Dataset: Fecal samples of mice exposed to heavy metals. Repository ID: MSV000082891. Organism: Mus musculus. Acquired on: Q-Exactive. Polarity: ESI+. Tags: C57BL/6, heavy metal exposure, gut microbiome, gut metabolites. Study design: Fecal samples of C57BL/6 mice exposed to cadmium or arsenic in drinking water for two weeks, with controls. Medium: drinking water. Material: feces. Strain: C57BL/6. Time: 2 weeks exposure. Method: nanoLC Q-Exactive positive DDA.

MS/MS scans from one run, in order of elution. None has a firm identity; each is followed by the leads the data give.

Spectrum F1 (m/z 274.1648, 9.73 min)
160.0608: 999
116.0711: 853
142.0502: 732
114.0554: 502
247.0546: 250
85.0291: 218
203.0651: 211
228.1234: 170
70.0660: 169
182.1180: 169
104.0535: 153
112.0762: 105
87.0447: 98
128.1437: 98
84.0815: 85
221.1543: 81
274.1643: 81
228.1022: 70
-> Ion C13H24NO5+, likely [M+H]+ of C13H23NO5; structure open.
Peak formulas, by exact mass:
70.0660 = C4H8N+
84.0815 = C5H10N+
85.0291 = C4H5O2+
87.0447 = C4H7O2+
112.0762 = C6H10NO+
114.0554 = C5H8NO2+
116.0711 = C5H10NO2+
128.1437 = C8H18N+
142.0502 = C6H8NO3+
160.0608 = C6H10NO4+
182.1180 = C10H16NO2+ loss of C3H8O3
228.1234 = C11H18NO4+ loss of C2H6O
274.1643 = C13H24NO5+ precursor

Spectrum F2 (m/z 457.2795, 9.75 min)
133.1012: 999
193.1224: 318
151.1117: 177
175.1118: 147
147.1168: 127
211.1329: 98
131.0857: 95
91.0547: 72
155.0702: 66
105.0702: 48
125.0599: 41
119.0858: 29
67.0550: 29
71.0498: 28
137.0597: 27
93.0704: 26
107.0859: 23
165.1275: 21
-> Ion formula probably C24H41O8+.
Peak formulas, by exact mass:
91.0547 = C7H7+
105.0702 = C8H9+
125.0599 = C7H9O2+
131.0857 = C10H11+
133.1012 = C10H13+
147.1168 = C11H15+
151.1117 = C10H15O+
155.0702 = C8H11O3+
175.1118 = C12H15O+
193.1224 = C12H17O2+
211.1329 = C12H19O3+

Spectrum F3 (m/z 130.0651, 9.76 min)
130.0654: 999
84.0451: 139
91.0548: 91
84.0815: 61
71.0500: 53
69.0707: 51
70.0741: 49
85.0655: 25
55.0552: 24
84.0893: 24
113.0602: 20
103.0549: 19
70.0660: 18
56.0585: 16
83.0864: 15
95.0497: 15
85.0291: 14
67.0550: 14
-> Ion formula probably C9H8N+.

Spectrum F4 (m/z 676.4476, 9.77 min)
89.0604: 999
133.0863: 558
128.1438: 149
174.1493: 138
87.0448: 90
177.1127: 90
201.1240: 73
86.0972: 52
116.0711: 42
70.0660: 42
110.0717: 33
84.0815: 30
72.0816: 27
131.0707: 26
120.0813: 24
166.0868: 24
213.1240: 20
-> Low-mass fragments fit 128.1438 C8H18N+, 89.0604 C4H9O2+, 87.0448 C4H7O2+, 86.0972 C5H12N+. Commonly read as 89.0604 (polyethylene glycol unit), though other structures fit.

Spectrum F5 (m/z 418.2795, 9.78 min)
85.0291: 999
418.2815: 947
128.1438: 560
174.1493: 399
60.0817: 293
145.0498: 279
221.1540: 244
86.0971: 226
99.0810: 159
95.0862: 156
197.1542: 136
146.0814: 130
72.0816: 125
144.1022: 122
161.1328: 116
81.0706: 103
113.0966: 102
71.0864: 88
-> A weak lead: CAR 14:1;O3, C21H39NO7, [M+H]+.
Peak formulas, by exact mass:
60.0817 = C3H10N+
71.0864 = C5H11+
72.0816 = C4H10N+
81.0706 = C6H9+
85.0291 = C4H5O2+
86.0971 = C5H12N+
95.0862 = C7H11+
99.0810 = C6H11O+
113.0966 = C7H13O+
128.1438 = C8H18N+
144.1022 = C7H14NO2+
145.0498 = C6H9O4+
146.0814 = C6H12NO3+
161.1328 = C12H17+
174.1493 = C9H20NO2+
197.1542 = C12H21O2+
221.1540 = C14H21O2+
418.2815 = C21H40NO7+ precursor

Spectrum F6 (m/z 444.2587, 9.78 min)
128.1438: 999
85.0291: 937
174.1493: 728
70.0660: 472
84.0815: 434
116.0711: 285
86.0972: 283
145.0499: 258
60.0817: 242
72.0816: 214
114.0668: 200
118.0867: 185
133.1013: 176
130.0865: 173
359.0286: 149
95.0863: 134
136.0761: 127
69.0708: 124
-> Ranked ion formulas (unconfirmed): C22H38NO8+ (score 0.52, explains 92%). If C22H38NO8+: fragment formulas: 174.1493 C9H20NO2+, 145.0499 C6H9O4+, 133.1013 C10H13+, 95.0863 C7H11+, 85.0291 C4H5O2+, 69.0708 C5H9+.

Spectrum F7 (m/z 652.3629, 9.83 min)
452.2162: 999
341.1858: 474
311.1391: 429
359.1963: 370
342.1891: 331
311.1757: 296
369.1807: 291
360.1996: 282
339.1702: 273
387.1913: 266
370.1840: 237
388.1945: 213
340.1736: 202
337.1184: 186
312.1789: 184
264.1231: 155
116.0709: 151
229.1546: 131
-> Ion C32H51N4O10+, likely [M+H]+ of C32H50N4O10; structure open. What was isolated is the M+1 isotope of that ion.

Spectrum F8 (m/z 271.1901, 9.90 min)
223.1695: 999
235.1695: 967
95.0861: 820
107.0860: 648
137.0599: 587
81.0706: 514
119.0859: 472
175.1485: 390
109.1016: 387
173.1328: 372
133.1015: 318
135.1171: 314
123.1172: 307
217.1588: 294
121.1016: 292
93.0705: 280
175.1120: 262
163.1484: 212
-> Losses from the precursor: 2 H2O to 235.1695, 3 H2O to 217.1588. Low-mass fragments fit 163.1484 C12H19+, 135.1171 C10H15+, 123.1172 C9H15+, 121.1016 C9H13+, 109.1016 C8H13+, 107.0860 C8H11+, 95.0861 C7H11+, 93.0705 C7H9+, 81.0706 C6H9+.

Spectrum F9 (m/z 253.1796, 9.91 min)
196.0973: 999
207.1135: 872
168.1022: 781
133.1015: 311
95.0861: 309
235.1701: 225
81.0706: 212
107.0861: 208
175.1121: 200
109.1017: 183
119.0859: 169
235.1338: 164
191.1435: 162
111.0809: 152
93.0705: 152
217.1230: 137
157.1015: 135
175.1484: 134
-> Ion C15H25O3+, likely [M+H]+ of C15H24O3; structure open.
Peak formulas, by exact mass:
81.0706 = C6H9+
93.0705 = C7H9+
95.0861 = C7H11+
107.0861 = C8H11+
109.1017 = C8H13+
111.0809 = C7H11O+
119.0859 = C9H11+
133.1015 = C10H13+
157.1015 = C12H13+ loss of C3H12O3
175.1121 = C12H15O+ loss of C3H10O2
175.1484 = C13H19+ loss of C2H6O3
191.1435 = C13H19O+ loss of C2H6O2
235.1701 = C15H23O2+ loss of H2O

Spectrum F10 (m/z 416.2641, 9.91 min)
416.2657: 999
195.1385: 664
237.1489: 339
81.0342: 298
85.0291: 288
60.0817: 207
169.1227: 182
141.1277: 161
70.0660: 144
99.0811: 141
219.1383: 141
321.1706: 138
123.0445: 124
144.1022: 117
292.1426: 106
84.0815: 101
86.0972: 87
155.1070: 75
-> Ion formula probably C21H38NO7+.
Peak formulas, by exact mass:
60.0817 = C3H10N+
70.0660 = C4H8N+
81.0342 = C5H5O+
84.0815 = C5H10N+
85.0291 = C4H5O2+
86.0972 = C5H12N+
99.0811 = C6H11O+
123.0445 = C7H7O2+
141.1277 = C9H17O+
144.1022 = C7H14NO2+
155.1070 = C9H15O2+
169.1227 = C10H17O2+
195.1385 = C12H19O2+
219.1383 = C14H19O2+
237.1489 = C14H21O3+
321.1706 = C18H25O5+ loss of C3H13NO2
416.2657 = C21H38NO7+ precursor

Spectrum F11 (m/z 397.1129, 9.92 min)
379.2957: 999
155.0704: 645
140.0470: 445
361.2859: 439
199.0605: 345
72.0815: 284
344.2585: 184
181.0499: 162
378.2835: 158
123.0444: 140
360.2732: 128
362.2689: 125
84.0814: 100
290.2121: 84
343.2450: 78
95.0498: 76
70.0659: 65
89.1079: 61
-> Low-mass fragments fit 95.0498 C6H7O+, 89.1079 C4H13N2+, 84.0814 C5H10N+, 72.0815 C4H10N+, 70.0659 C4H8N+.

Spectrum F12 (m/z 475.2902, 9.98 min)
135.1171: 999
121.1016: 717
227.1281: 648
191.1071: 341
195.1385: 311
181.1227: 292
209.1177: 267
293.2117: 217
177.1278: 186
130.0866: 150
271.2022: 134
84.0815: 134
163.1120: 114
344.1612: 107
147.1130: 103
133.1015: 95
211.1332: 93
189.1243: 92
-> Low-mass fragments fit 147.1130 C6H15N2O2+, 135.1171 C10H15+, 133.1015 C10H13+, 121.1016 C9H13+, 84.0815 C5H10N+.

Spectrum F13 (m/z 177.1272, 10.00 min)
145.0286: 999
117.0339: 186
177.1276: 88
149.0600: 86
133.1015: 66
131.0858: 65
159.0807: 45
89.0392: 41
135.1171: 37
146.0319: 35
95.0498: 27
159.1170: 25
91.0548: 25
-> The ion is C12H17O+. Some main peaks are unassigned, so the spectrum may be mixed.

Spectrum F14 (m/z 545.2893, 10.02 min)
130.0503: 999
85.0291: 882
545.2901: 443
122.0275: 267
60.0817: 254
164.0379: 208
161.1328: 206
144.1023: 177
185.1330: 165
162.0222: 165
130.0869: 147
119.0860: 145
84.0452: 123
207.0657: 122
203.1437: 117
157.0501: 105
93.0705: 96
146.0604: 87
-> Low-mass fragments fit 161.1328 C12H17+, 130.0503 C5H8NO3+, 119.0860 C9H11+, 93.0705 C7H9+, 85.0291 C4H5O2+, 84.0452 C4H6NO+, 60.0817 C3H10N+. Commonly read as 85.0291 (the acylcarnitine marker), though other structures fit. Ranked ion formulas (unconfirmed): C26H45N2O8S+ (score 0.16, explains 100%).

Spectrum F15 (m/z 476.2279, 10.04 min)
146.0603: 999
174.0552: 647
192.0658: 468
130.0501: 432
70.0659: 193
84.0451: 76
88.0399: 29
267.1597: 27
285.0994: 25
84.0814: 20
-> Ranked ion formulas (unconfirmed): C25H34NO8+ (score 0.65, explains 94%). If C25H34NO8+: assigned ions: 192.0658 C10H10NO3+, 174.0552 C10H8NO2+.

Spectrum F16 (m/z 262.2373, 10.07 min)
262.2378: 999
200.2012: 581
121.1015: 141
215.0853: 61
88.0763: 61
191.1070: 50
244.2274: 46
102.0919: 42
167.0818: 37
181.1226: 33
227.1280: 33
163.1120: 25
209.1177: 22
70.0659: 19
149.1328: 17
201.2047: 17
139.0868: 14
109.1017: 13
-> Tentatively 2-[2-(2-hydroxyethoxy)ethyl-octylamino]ethanol, CCCCCCCCN(CCO)CCOCCO or a related isomer (C14H31NO3, [M+H]+).
Peak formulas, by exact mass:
88.0763 = C4H10NO+
102.0919 = C5H12NO+
121.1015 = C9H13+
200.2012 = C12H26NO+ loss of C2H6O2
244.2274 = C14H30NO2+ loss of H2O
262.2378 = C14H32NO3+ precursor
Ranked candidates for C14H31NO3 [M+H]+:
0.32 2-[2-(2-hydroxyethoxy)ethyl-octylamino]ethanol, CCCCCCCCN(CCO)CCOCCO
0.68 something else

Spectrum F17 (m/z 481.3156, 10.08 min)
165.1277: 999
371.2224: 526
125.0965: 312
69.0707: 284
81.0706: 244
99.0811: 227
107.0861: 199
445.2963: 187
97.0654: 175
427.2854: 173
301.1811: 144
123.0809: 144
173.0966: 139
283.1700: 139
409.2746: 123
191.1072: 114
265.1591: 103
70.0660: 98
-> Tentatively Ecdysterone, CC(C)(O)CCC(O)C(C)(O)C1CCC2(O)C3=CC(=O)C4CC(O)C(O)CC4(C)C3CCC12C or a related isomer (C27H44O7, [M+H]+). Likely class: Steroids and steroid derivatives.
Peak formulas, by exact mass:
69.0707 = C5H9+
81.0706 = C6H9+
97.0654 = C6H9O+
99.0811 = C6H11O+
107.0861 = C8H11+
123.0809 = C8H11O+
125.0965 = C8H13O+
165.1277 = C11H17O+
173.0966 = C12H13O+
191.1072 = C12H15O2+
409.2746 = C27H37O3+ loss of H8O4
427.2854 = C27H39O4+ loss of 3 H2O
445.2963 = C27H41O5+ loss of 2 H2O
Ranked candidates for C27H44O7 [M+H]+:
0.37 Ecdysterone, CC(C)(O)CCC(O)C(C)(O)C1CCC2(O)C3=CC(=O)C4CC(O)C(O)CC4(C)C3CCC12C
0.03 CC(C)(O)CCC(O)C(C)(O)C1CCC(=O)C23CC(=O)C4CC(O)C(O)CC4(C)C2CCC13C
0.60 something else

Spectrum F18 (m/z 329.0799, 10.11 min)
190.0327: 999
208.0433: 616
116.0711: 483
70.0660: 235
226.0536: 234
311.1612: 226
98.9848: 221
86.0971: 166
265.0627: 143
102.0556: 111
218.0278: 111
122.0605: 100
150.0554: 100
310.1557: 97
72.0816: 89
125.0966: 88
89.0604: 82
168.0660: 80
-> Low-mass fragments fit 116.0711 C5H10NO2+, 102.0556 C4H8NO2+, 89.0604 C4H9O2+, 86.0971 C5H12N+, 72.0816 C4H10N+, 70.0660 C4H8N+. Commonly read as 86.0971 (leucine or isoleucine immonium), 70.0660 (proline immonium), though other structures fit.

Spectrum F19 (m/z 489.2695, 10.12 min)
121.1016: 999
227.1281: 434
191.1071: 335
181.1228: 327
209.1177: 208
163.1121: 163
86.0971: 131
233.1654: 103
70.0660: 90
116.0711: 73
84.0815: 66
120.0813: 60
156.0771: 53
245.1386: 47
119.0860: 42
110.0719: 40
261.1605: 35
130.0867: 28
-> Low-mass fragments fit 156.0771 C6H10N3O2+, 121.1016 C9H13+, 120.0813 C8H10N+, 116.0711 C5H10NO2+, 86.0971 C5H12N+, 84.0815 C5H10N+, 70.0660 C4H8N+.

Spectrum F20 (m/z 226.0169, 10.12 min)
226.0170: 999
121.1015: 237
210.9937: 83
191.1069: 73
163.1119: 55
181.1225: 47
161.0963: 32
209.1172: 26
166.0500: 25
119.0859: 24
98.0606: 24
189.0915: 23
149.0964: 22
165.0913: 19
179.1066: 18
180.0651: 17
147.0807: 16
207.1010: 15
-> Unassigned.

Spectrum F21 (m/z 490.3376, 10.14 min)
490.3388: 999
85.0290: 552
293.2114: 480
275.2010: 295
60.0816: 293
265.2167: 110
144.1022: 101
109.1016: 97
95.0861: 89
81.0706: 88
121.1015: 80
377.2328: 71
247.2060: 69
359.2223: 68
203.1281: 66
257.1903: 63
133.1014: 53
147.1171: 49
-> A weak lead: CAR 18:1;O4, C25H47NO8, [M+H]+.
Peak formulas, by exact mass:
60.0816 = C3H10N+
81.0706 = C6H9+
85.0290 = C4H5O2+
95.0861 = C7H11+
109.1016 = C8H13+
121.1015 = C9H13+
133.1014 = C10H13+
144.1022 = C7H14NO2+
147.1171 = C11H15+
203.1281 = C10H19O4+
247.2060 = C17H27O+
257.1903 = C18H25O+
265.2167 = C17H29O2+
359.2223 = C22H31O4+
377.2328 = C22H33O5+
490.3388 = C25H48NO8+ precursor

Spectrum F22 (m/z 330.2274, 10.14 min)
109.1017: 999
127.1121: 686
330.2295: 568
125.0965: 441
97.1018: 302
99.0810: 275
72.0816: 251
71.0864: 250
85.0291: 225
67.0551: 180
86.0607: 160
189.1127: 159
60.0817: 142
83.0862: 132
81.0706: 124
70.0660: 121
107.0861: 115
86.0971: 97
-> Ion formula probably C17H32NO5+.
Peak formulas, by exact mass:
60.0817 = C3H10N+
67.0551 = C5H7+
70.0660 = C4H8N+
71.0864 = C5H11+
72.0816 = C4H10N+
81.0706 = C6H9+
83.0862 = C6H11+
85.0291 = C4H5O2+
86.0607 = C4H8NO+
86.0971 = C5H12N+
97.1018 = C7H13+
99.0810 = C6H11O+
107.0861 = C8H11+
109.1017 = C8H13+
125.0965 = C8H13O+
127.1121 = C8H15O+
189.1127 = C9H17O4+
330.2295 = C17H32NO5+ precursor

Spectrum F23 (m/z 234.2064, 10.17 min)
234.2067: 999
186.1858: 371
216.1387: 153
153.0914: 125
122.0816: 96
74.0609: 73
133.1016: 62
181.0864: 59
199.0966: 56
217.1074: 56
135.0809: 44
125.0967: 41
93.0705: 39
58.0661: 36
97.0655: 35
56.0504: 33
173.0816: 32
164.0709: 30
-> Ion formula probably C12H28NO3+.
Peak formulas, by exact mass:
56.0504 = C3H6N+
58.0661 = C3H8N+
74.0609 = C3H8NO+
93.0705 = C7H9+
97.0655 = C6H9O+
122.0816 = C4H12NO3+
125.0967 = C8H13O+
186.1858 = C11H24NO+ loss of CH4O2
234.2067 = C12H28NO3+ precursor
Ranked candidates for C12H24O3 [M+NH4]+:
0.30 12-Hydroxy lauric acid, O=C(O)CCCCCCCCCCCO
0.06 2-hydroxylauric acid, CCCCCCCCCCC(O)C(=O)O
0.03 3-hydroxylauric acid, CCCCCCCCCC(O)CC(=O)O
0.61 something else

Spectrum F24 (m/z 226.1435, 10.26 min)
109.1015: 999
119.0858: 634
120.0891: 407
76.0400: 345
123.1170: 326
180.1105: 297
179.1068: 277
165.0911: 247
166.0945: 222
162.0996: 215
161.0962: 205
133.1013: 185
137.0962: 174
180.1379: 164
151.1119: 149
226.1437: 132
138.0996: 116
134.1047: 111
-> Ion C12H20NO3+, likely [M+H]+ of C12H19NO3; structure open. Likely class: Carboxylic acids and derivatives.
Peak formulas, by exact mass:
76.0400 = C2H6NO2+
109.1015 = C8H13+
119.0858 = C9H11+
123.1170 = C9H15+
133.1013 = C10H13+ loss of C2H7NO3
137.0962 = C9H13O+ loss of C3H7NO2
151.1119 = C10H15O+ loss of C2H5NO2
161.0962 = C11H13O+ loss of CH7NO2
165.0911 = C10H13O2+ loss of C2H7NO
179.1068 = C11H15O2+ loss of CH5NO
226.1437 = C12H20NO3+ precursor

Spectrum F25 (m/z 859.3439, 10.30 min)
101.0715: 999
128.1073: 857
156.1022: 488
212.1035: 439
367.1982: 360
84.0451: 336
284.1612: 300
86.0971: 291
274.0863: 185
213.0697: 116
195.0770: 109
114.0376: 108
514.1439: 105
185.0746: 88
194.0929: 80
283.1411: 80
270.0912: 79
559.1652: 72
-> Low-mass fragments fit 101.0715 C4H9N2O+, 86.0971 C5H12N+, 84.0451 C4H6NO+. Commonly read as 86.0971 (leucine or isoleucine immonium), 84.0451 (glutamate or glutamine fragment), though other structures fit.
